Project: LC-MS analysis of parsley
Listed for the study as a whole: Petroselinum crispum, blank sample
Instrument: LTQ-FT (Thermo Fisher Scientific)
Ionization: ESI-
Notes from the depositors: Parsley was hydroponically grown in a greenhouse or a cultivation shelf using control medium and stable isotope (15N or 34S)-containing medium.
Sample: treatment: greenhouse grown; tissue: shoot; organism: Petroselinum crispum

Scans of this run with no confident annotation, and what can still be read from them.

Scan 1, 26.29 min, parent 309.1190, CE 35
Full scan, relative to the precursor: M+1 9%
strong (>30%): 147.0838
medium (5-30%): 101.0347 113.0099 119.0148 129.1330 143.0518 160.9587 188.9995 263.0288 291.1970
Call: Tentative composition C12H21O9-. A better scan would help confirm this. Some main peaks are unassigned, so the spectrum may be mixed.

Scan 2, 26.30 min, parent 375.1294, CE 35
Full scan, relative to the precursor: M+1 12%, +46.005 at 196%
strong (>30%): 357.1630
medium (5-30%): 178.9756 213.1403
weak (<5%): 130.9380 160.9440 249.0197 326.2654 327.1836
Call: Ion formula C16H23O10-; adduct and structure open. This ion alone may not settle the call. Some main peaks are unassigned, so the spectrum may be mixed.

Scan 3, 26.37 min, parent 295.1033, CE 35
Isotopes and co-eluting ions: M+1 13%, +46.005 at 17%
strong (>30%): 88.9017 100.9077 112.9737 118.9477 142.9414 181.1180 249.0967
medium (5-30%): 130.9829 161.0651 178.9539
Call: Tentative composition C11H19O9-. Some main peaks are unassigned, so the spectrum may be mixed.

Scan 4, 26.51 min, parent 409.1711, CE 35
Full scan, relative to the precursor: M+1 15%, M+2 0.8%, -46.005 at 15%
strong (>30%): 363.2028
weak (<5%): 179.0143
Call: Tentative composition C17H29O11-. A better scan would help confirm this. Some main peaks are unassigned, so the spectrum may be mixed.

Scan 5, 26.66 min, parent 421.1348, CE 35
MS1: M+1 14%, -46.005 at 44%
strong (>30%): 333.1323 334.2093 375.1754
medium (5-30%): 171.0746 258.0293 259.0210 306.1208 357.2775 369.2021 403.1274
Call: Tentative composition C17H25O12-. This ion alone may not settle the call. Some main peaks are unassigned, so the spectrum may be mixed.

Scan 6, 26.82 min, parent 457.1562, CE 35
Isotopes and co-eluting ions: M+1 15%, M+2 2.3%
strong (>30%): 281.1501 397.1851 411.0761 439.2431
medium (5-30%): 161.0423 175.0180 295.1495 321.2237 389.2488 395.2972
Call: Tentative composition C17H29O14-. A better scan would help confirm this. Some main peaks are unassigned, so the spectrum may be mixed.

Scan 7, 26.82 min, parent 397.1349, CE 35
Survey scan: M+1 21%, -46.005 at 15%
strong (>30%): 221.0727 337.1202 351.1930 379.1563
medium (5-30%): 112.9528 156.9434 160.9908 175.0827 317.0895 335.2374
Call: Tentative composition C15H25O12-. Some main peaks are unassigned, so the spectrum may be mixed.

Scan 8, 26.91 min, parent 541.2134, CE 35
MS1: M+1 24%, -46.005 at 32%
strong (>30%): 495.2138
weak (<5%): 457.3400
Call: Tentative composition C22H37O15-.

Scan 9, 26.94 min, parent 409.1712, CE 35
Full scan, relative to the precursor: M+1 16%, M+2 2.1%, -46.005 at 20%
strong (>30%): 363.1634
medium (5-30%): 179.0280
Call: Tentative composition C17H29O11-. A better scan would help confirm this.

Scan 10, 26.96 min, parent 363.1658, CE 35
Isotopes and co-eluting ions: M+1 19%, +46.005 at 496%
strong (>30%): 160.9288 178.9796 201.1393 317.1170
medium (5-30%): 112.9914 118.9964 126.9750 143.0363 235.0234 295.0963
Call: Tentative composition C16H27O9-. This ion alone may not settle the call. Some main peaks are unassigned, so the spectrum may be mixed.

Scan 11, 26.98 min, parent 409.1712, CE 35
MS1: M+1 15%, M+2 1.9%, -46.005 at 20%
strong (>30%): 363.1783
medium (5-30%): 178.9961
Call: Ion formula C17H29O11-; adduct and structure open. A better scan would help confirm this. Some main peaks are unassigned, so the spectrum may be mixed.

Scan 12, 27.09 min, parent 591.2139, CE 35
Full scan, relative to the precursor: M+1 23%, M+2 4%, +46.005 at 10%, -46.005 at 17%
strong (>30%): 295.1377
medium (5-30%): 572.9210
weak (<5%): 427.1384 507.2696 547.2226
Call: Formula candidates: C35H31N2O7- (58% of fragment height). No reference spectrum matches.

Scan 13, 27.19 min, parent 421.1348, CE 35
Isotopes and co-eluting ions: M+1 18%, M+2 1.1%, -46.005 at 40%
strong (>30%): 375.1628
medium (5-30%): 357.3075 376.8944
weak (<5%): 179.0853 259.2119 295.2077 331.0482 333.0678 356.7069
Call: Tentative composition C17H25O12-. This ion alone may not settle the call. Some main peaks are unassigned, so the spectrum may be mixed.

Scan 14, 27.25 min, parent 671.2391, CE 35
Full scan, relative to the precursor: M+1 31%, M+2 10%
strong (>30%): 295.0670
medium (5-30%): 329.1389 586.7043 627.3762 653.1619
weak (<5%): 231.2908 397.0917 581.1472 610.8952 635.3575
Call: Formula candidates: C32H39N4O10S- (48% of fragment height). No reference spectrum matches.

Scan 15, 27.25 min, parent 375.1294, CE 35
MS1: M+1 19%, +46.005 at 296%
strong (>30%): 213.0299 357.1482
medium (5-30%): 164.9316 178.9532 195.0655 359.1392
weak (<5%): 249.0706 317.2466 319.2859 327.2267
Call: Tentative composition C16H23O10-. A better scan would help confirm this. Some main peaks are unassigned, so the spectrum may be mixed.

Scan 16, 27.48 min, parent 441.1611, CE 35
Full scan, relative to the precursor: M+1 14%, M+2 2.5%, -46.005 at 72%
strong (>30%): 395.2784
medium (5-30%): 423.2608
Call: Tentative composition C17H29O13-. A better scan would help confirm this. Some main peaks are unassigned, so the spectrum may be mixed.

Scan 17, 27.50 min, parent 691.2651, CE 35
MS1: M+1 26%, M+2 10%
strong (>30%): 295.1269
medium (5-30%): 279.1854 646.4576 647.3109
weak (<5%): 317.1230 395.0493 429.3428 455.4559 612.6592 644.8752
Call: Formula candidates: C32H43N4O11S- (50% of fragment height). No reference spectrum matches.

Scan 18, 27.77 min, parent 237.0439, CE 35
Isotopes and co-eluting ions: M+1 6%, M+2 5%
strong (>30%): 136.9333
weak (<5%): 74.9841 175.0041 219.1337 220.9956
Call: Likely inorganic or metal-containing ion.

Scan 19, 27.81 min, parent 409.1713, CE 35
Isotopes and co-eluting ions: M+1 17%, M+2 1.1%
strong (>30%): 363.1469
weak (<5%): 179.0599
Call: Ion formula C17H29O11-; adduct and structure open. A better scan would help confirm this. Some main peaks are unassigned, so the spectrum may be mixed.

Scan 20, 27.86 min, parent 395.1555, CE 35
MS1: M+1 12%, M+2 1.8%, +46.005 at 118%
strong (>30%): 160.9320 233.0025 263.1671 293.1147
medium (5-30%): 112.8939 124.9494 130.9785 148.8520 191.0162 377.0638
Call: Tentative composition C16H27O11-. A better scan would help confirm this. Some main peaks are unassigned, so the spectrum may be mixed.

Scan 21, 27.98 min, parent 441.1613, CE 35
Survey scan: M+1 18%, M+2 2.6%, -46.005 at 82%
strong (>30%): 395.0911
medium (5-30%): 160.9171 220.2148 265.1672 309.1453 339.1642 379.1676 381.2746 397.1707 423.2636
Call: Tentative composition C17H29O13-. This ion alone may not settle the call. Some main peaks are unassigned, so the spectrum may be mixed.

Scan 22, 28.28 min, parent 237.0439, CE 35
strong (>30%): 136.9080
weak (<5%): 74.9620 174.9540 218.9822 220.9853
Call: Likely inorganic or metal-containing ion.

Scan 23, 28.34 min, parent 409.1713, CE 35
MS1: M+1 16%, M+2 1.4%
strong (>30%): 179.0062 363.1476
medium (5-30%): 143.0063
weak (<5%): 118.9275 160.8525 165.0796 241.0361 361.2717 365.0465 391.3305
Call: Tentative composition C17H29O11-. A better scan would help confirm this.

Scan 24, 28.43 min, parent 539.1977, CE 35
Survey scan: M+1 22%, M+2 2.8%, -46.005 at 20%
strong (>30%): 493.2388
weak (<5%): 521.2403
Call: Tentative composition C22H35O15-. A better scan would help confirm this. Some main peaks are unassigned, so the spectrum may be mixed.

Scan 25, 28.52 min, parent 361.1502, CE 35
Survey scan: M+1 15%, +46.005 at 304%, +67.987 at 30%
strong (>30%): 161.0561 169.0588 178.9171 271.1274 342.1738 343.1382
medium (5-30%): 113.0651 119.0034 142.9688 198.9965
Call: Tentative composition C16H25O9-. This ion alone may not settle the call. Some main peaks are unassigned, so the spectrum may be mixed.

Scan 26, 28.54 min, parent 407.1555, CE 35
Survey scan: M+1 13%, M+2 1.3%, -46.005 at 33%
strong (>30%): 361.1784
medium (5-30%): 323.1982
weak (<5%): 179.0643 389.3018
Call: Ion formula C17H27O11-; adduct and structure open. A better scan would help confirm this. Some main peaks are unassigned, so the spectrum may be mixed.

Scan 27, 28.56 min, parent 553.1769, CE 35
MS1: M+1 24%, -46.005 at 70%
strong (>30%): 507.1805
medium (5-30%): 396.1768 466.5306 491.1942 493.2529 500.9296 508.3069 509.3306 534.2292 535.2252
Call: Tentative composition C22H33O16-. Some main peaks are unassigned, so the spectrum may be mixed.

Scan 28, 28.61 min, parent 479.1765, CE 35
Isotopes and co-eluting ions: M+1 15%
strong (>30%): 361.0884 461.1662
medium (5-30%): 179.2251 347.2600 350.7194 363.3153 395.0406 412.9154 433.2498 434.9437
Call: Tentative composition C20H31O13-. This ion alone may not settle the call. Some main peaks are unassigned, so the spectrum may be mixed.

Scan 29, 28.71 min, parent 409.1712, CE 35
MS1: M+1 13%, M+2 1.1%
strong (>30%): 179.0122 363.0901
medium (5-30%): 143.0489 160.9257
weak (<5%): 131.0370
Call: Tentative composition C17H29O11-. A better scan would help confirm this.

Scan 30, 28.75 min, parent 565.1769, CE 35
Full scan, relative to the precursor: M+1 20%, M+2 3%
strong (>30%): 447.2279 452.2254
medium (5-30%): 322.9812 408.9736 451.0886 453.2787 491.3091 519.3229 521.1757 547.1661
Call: Tentative composition C23H33O16-. A better scan would help confirm this. Some main peaks are unassigned, so the spectrum may be mixed.
